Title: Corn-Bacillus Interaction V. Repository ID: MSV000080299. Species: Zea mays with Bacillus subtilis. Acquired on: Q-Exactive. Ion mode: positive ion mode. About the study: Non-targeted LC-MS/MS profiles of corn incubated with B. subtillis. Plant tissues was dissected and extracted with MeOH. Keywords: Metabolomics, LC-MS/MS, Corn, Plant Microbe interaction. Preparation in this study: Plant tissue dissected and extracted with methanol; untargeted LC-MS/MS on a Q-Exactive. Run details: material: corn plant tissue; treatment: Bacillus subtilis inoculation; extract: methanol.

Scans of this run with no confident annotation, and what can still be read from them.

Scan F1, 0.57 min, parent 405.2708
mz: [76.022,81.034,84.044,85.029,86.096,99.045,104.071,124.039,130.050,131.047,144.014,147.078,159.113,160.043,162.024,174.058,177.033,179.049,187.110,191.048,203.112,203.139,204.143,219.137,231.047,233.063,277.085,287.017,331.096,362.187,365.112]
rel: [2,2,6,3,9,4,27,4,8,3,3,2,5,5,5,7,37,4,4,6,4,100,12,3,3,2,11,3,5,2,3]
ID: The ion at 203.139 would be the monomer if this is a proton-bound dimer. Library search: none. Formula: undetermined. By mass alone: 130.050 C5H8NO3+, 104.071 C4H10NO2+, 86.096 C5H12N+, 84.044 C4H6NO+.

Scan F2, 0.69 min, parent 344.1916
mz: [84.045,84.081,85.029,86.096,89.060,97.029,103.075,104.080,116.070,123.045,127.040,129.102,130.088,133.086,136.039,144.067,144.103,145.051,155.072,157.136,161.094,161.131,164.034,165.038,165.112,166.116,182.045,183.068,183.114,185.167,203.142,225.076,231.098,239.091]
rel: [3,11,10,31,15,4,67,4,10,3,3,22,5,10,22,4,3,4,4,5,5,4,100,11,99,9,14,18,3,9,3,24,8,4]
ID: Ion formula C13H30NO9+; adduct and structure open. A better scan would help confirm this.
Peak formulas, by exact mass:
  182.045: C8H8NO4+
  165.112: C7H17O4+
  164.034: C8H6NO3+
  133.086: C6H13O3+
  103.075: C5H11O2+
  89.060: C4H9O2+
  85.029: C4H5O2+

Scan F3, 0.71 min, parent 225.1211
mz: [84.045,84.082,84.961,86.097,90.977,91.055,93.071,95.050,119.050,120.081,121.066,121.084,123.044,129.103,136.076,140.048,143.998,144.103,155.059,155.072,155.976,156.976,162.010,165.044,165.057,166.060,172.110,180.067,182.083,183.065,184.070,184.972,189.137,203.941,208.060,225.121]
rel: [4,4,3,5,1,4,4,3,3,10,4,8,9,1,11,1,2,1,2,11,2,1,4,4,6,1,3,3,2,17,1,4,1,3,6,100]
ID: Tentative composition C9H18N2NaO3+. Another ion of the same compound would help confirm this.

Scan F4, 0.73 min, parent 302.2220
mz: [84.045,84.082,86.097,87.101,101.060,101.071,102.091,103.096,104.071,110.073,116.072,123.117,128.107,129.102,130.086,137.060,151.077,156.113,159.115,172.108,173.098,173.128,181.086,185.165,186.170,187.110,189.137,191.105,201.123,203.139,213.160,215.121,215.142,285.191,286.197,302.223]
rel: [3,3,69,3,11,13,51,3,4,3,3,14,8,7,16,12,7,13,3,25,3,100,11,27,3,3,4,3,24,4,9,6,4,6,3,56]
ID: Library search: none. Formula: undetermined. By mass alone: 123.117 C9H15+, 101.071 C4H9N2O+, 86.097 C5H12N+. Commonly read as 86.097 (leucine or isoleucine immonium), though other structures fit.

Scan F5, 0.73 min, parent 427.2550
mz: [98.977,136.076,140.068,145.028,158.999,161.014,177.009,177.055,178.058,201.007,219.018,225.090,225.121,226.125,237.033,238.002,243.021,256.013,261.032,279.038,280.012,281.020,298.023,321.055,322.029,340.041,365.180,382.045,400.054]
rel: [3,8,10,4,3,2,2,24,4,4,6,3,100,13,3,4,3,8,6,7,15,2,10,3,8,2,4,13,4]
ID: Tentative composition C20H35N4O6+. This spectrum alone may not be enough to confirm it.
Peak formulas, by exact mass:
  365.180: C17H25N4O5+ loss of C3H10O
  177.055: C10H9O3+
  145.028: C9H5O2+
  136.076: C8H10NO+

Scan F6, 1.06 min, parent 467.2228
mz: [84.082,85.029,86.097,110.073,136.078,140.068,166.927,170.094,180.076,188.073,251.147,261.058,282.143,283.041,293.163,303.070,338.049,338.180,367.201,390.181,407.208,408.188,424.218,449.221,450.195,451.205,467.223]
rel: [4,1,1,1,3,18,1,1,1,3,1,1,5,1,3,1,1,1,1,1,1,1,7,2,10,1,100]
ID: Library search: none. Formula: undetermined. Neutral losses: NH3 to 450.195, HNCO to 424.218. By mass alone: 84.082 C5H10N+. Commonly read as 84.082 (lysine or pipecolate immonium), though other structures fit.

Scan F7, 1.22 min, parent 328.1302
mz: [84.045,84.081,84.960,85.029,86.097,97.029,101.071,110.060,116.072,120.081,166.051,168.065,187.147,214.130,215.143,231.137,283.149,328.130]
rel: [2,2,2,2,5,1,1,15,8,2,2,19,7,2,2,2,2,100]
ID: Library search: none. Formula: undetermined. By mass alone: 120.081 C8H10N+, 116.072 C5H10NO2+, 101.071 C4H9N2O+, 97.029 C5H5O2+, 86.097 C5H12N+, 85.029 C4H5O2+, 84.081 C5H10N+, 84.045 C4H6NO+. Commonly read as 86.097 (leucine or isoleucine immonium), though other structures fit.

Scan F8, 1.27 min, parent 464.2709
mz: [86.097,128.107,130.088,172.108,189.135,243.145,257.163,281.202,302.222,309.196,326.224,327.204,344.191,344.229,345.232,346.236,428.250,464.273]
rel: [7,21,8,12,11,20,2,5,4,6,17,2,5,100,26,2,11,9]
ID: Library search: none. Formula: undetermined. Neutral losses: 2 H2O to 428.250. By mass alone: 86.097 C5H12N+.

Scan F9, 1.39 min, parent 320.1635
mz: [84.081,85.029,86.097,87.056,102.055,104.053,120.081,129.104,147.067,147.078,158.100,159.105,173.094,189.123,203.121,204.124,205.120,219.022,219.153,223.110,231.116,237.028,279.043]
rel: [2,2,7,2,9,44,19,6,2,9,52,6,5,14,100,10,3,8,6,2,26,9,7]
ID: [M+H]+ of C13H25N3O4S; a weak lead is Met-Val-Ala, CSCCC(N)C(=O)NC(C(=O)NC(C)C(=O)O)C(C)C or something close to it.
Peak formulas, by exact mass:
  231.116: C10H19N2O2S+ loss of C3H7NO2
  219.153: C10H23N2OS+
  203.121: C9H19N2OS+
  189.123: C8H17N2O3+
  158.100: C8H16NS+
  120.081: C8H10N+
  104.053: C4H10NS+
  102.055: C4H8NO2+
  86.097: C5H12N+
Chance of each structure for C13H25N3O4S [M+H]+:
  40% Met-Val-Ala, CSCCC(N)C(=O)NC(C(=O)NC(C)C(=O)O)C(C)C
  60% not listed

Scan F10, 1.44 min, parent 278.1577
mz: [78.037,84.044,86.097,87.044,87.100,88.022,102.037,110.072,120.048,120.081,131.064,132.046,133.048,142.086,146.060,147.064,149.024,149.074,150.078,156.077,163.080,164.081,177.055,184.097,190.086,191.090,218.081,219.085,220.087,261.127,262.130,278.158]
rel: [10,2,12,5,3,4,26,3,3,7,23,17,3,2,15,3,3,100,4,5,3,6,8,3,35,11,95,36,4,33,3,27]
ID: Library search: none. Formula: undetermined. By mass alone: 120.081 C8H10N+, 86.097 C5H12N+.

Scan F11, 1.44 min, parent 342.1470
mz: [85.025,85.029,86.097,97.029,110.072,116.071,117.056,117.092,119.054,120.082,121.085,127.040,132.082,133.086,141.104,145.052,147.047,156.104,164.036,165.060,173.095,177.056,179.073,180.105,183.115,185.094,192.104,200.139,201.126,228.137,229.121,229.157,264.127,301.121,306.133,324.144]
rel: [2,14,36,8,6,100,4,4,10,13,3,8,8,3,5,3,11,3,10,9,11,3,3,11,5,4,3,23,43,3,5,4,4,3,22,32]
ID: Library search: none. Formula: undetermined. Neutral losses: C2H8NO4P to 201.126. By mass alone: 116.071 C5H10NO2+, 97.029 C5H5O2+, 86.097 C5H12N+, 85.029 C4H5O2+. Commonly read as 86.097 (leucine or isoleucine immonium), though other structures fit.

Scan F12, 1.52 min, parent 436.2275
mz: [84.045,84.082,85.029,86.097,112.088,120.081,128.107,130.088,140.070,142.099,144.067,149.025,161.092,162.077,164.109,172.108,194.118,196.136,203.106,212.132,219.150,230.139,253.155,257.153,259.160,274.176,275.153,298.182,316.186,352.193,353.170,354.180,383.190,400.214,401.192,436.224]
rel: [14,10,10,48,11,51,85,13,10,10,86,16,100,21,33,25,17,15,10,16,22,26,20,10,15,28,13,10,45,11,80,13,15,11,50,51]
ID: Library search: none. Formula: undetermined. Neutral losses: H2O + NH3 to 401.192, C6H10O5 to 274.176. By mass alone: 120.081 C8H10N+, 86.097 C5H12N+, 85.029 C4H5O2+, 84.082 C5H10N+, 84.045 C4H6NO+. Commonly read as 120.081 (phenylalanine immonium), 86.097 (leucine or isoleucine immonium), though other structures fit.

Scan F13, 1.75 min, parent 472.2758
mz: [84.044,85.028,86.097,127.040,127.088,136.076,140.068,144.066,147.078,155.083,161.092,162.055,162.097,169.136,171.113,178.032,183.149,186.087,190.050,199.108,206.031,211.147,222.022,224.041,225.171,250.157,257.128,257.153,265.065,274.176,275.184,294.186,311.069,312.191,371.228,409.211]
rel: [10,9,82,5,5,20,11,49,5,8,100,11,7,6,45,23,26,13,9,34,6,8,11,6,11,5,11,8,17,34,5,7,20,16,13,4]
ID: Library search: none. Formula: undetermined. By mass alone: 144.066 C6H10NO3+, 86.097 C5H12N+, 85.028 C4H5O2+, 84.044 C4H6NO+. Commonly read as 86.097 (leucine or isoleucine immonium), though other structures fit.

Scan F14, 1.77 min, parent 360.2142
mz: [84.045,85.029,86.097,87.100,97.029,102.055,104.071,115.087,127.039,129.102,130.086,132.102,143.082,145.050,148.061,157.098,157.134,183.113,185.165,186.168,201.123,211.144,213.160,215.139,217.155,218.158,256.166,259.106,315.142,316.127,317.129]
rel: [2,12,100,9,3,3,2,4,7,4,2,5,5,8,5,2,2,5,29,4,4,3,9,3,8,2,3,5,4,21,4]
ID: Tentative composition C16H30N3O6+. This spectrum alone may not be enough to confirm it.
Peak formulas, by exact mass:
  217.155: C10H21N2O3+
  213.160: C11H21N2O2+
  185.165: C10H21N2O+
  183.113: C9H15N2O2+
  148.061: C5H10NO4+
  145.050: C6H9O4+
  143.082: C6H11N2O2+
  132.102: C6H14NO2+
  129.102: C6H13N2O+
  127.039: C6H7O3+
  115.087: C5H11N2O+
  86.097: C5H12N+
  85.029: C4H5O2+

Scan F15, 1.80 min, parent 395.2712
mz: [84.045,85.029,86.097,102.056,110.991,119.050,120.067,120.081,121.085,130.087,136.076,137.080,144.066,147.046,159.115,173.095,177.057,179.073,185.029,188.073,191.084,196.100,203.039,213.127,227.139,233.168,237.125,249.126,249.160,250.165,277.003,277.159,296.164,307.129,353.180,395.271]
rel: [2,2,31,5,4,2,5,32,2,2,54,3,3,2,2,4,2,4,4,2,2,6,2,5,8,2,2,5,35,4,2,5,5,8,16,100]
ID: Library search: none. Formula: undetermined. By mass alone: 144.066 C6H10NO3+, 120.081 C8H10N+, 102.056 C4H8NO2+, 86.097 C5H12N+. Commonly read as 120.081 (phenylalanine immonium), 86.097 (leucine or isoleucine immonium), though other structures fit.

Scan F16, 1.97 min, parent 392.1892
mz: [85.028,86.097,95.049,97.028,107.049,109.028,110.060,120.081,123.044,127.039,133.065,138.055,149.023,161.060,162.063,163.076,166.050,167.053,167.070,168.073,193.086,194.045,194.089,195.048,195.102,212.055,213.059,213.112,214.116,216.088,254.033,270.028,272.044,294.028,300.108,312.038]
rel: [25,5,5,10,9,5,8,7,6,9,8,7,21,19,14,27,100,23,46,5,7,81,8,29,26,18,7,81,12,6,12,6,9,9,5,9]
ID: Tentative composition C17H30NO9+. A better scan would help confirm this.
Peak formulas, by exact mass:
  216.088: C9H14NO5+
  213.112: C11H17O4+
  212.055: C9H10NO5+
  195.102: C11H15O3+
  194.045: C9H8NO4+
  193.086: C11H13O3+
  167.070: C9H11O3+
  166.050: C8H8NO3+
  163.076: C10H11O2+
  161.060: C10H9O2+
  149.023: C8H5O3+
  133.065: C9H9O+
  127.039: C6H7O3+
  123.044: C7H7O2+
  109.028: C6H5O2+
  107.049: C7H7O+
  97.028: C5H5O2+
  95.049: C6H7O+
  85.028: C4H5O2+
